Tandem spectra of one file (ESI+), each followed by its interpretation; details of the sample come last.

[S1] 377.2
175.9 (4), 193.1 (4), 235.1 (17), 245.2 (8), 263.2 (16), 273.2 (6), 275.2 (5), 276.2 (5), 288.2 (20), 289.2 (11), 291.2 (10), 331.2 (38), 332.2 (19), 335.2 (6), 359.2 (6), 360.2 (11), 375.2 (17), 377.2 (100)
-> Best ion formula, uncertain: C22H33O5+. This scan alone may not settle the call. Estimated probability 0.50. Eluted at 305 s.

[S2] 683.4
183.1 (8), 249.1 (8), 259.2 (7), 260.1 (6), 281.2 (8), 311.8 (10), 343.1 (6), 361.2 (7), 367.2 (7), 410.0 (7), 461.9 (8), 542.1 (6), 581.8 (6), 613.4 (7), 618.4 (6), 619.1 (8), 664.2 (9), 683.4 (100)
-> Best ion formula, uncertain: C35H64NaO11+. This ion alone may not settle the call. Eluted at 365 s.

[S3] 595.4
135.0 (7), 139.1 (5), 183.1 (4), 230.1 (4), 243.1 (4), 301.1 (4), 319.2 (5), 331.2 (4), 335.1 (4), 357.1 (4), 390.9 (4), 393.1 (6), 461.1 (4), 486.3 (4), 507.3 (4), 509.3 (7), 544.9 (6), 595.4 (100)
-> Best ion formula, uncertain: C31H56NaO9+. This ion alone may not settle the call. Eluted at 371 s.

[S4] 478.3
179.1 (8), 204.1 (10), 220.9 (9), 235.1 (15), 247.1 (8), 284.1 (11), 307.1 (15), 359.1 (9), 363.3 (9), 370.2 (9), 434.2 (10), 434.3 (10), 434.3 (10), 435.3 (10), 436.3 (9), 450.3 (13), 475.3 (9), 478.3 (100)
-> Best ion formula, uncertain: C33H40N3+. This scan alone may not settle the call. Eluted at 381 s.

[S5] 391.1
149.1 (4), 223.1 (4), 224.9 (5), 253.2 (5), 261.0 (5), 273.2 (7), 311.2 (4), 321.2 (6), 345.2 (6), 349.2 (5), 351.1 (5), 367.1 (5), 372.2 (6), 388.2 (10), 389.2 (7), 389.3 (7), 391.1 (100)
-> Best ion formula, uncertain: C21H21NaO4P+. This ion alone may not settle the call. Eluted at 419 s.

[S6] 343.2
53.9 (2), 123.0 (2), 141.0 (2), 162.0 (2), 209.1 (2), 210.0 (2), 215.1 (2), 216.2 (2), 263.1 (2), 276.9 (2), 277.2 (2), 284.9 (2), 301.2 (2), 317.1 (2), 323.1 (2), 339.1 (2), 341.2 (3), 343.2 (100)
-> Best ion formula, uncertain: C20H32NaO3+. This ion alone may not settle the call. Eluted at 447 s.

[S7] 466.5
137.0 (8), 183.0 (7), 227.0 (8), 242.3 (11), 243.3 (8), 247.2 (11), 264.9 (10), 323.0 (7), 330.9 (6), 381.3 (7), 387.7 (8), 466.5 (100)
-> Best ion formula, uncertain: C32H68N+. Eluted at 485 s.

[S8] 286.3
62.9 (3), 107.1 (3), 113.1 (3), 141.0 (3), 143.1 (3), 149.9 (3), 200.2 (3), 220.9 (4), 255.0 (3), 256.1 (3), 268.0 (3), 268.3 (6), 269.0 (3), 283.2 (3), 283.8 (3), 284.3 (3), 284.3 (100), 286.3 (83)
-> Best ion formula, uncertain: C18H40NO+. This scan alone may not settle the call. Eluted at 535 s.

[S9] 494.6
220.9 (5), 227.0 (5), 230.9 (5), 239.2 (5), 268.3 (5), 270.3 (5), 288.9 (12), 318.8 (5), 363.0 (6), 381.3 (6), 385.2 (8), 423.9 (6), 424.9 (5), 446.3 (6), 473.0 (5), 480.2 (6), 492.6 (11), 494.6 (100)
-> Best ion formula, uncertain: C34H72N+. This scan alone may not settle the call. Eluted at 556 s.

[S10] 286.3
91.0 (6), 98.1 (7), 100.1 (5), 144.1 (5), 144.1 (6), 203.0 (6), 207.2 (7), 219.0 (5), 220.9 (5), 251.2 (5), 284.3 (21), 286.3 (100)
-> Composition C18H40NO+; not identified further. This scan alone may not settle the call. Eluted at 560 s.

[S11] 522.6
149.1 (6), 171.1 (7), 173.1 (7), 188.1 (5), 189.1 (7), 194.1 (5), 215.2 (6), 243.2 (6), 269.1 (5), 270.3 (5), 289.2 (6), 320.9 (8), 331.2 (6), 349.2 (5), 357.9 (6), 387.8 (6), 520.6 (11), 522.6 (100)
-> Best ion formula, uncertain: C36H76N+. This scan alone may not settle the call. Eluted at 577 s.

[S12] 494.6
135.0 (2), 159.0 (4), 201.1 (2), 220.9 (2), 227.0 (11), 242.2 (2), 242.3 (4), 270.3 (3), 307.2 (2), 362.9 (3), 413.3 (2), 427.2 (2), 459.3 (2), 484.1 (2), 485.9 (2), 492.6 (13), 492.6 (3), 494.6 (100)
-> Best ion formula, uncertain: C34H72N+. Eluted at 620 s.

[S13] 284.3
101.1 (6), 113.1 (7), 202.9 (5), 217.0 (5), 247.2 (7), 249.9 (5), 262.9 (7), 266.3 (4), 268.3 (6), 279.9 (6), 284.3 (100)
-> Best ion formula, uncertain: C18H38NO+. Eluted at 641 s.

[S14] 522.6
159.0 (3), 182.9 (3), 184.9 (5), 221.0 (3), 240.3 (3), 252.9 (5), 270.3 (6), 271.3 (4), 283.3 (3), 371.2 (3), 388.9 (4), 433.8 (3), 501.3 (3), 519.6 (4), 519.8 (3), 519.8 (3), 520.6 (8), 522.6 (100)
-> Best ion formula, uncertain: C36H76N+. Eluted at 644 s.

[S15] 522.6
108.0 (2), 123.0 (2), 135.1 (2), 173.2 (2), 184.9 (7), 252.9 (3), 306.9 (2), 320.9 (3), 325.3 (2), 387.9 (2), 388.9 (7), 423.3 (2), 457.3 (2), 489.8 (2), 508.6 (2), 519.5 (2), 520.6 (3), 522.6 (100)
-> Best ion formula, uncertain: C36H76N+. Eluted at 645 s.

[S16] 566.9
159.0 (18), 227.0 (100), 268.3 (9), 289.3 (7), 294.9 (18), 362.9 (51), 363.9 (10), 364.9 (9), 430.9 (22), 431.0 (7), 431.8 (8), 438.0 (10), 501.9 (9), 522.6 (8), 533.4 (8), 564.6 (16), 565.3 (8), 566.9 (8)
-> Reads as inorganic or metal-containing ion. This scan alone may not settle the call. Estimated probability 0.69. Eluted at 649 s.

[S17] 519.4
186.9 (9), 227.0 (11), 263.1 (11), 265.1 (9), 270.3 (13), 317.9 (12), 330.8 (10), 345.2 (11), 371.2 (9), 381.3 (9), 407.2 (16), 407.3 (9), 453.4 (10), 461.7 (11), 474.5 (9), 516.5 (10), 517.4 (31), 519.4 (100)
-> Best ion formula, uncertain: C29H52NaO6+. This scan alone may not settle the call. Eluted at 662 s.

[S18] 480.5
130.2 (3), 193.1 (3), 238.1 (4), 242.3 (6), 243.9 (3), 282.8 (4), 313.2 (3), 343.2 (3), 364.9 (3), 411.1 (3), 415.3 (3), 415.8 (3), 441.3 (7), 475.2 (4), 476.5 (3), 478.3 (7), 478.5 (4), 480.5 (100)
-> Best ion formula, uncertain: C33H70N+. This scan alone may not settle the call. Eluted at 668 s.

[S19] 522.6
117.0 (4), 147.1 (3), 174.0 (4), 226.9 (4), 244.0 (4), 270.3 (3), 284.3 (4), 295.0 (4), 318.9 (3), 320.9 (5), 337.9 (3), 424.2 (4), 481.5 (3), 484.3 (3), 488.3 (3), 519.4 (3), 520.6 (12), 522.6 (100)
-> Best ion formula, uncertain: C36H76N+. This scan alone may not settle the call. Eluted at 675 s.

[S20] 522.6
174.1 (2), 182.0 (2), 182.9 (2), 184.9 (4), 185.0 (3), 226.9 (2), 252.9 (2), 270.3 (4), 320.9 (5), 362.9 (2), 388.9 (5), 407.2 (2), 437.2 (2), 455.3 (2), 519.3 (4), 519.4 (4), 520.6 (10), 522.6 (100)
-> Best ion formula, uncertain: C36H76N+. Eluted at 676 s.

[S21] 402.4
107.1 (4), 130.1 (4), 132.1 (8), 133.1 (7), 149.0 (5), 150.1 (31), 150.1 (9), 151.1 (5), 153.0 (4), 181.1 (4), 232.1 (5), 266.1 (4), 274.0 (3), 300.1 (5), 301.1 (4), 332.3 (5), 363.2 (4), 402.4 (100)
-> Best ion formula, uncertain: C27H48NO+. This scan alone may not settle the call. Eluted at 685 s.

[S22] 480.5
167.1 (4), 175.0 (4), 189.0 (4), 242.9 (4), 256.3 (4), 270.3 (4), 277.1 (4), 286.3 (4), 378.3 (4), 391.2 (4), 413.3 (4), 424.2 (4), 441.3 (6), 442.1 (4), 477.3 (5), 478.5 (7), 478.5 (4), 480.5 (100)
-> Best ion formula, uncertain: C33H70N+. This scan alone may not settle the call. Eluted at 701 s.

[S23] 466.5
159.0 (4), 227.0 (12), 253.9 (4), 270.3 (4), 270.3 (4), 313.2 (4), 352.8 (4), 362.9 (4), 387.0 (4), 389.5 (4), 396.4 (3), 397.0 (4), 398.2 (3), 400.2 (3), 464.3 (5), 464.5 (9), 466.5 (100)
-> Best ion formula, uncertain: C32H68N+. This scan alone may not settle the call. Eluted at 706 s.

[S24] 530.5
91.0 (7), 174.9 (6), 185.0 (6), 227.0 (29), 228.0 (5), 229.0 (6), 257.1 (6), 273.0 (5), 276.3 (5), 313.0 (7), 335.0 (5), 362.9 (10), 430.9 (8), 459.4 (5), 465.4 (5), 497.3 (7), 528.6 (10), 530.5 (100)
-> Best ion formula, uncertain: C34H69NNaO+. This ion alone may not settle the call. Eluted at 709 s.

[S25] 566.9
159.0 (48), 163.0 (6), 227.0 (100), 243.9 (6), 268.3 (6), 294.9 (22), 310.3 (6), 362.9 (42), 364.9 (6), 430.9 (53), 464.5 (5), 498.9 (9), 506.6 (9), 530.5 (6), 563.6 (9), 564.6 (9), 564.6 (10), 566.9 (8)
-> Reads as inorganic or metal-containing ion. Estimated probability 0.80. Eluted at 713 s.

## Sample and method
Source: Cyanobacteria
MS platform: maXis
Preparation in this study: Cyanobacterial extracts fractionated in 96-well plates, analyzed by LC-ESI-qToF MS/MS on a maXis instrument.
This injection: method: LC-ESI-qToF MS/MS, maXis
Dataset: Cyanobacteria
Accession: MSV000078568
